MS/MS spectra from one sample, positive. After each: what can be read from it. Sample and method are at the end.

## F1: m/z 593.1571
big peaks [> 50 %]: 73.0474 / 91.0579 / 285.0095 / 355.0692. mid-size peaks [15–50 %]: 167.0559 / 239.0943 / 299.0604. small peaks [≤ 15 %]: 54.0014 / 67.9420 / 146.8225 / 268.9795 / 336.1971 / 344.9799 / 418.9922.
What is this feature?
Likely siloxane background ion. (p = 0.95). Retention 0.3 min.

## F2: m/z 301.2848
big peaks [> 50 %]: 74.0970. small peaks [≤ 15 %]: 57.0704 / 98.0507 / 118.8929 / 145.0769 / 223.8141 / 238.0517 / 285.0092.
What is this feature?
Assigned ions: 74.0970 C4H12N+, 57.0704 C4H9+. Ion formula probably C17H37N2O2+. (p = 0.71). Retention 0.3 min.

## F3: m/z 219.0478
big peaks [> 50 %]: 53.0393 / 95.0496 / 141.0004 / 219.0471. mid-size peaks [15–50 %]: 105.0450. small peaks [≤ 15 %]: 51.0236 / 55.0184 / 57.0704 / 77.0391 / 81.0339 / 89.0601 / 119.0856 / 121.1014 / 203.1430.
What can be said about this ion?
Peaks explained: 141.0004 C6H5O2S+, 95.0496 C6H7O+, 81.0339 C5H5O+, 77.0391 C6H5+, 53.0393 C4H5+. [M+H]+ of C12H10O2S, probably Diphenylsulfone, O=S(=O)(c1ccccc1)c1ccccc1. (p = 0.88). Retention 0.3 min.
Structure candidates for C12H10O2S [M+H]+, most likely first: Diphenylsulfone, O=S(=O)(c1ccccc1)c1ccccc1 (0.88); other (0.12)

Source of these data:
Instrument: Q Exactive HF
Study design: Untargeted metabolomics of methanol extracts from Synechococcus elongatus and Escherichia coli, comparing wild type with a cutA deletion mutant. Extractions used 20% and 80% methanol, with medium controls, blanks and a pooled QC.
Run type: blank
Dataset: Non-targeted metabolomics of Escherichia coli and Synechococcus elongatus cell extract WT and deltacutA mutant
Keywords: CutA, PII-like
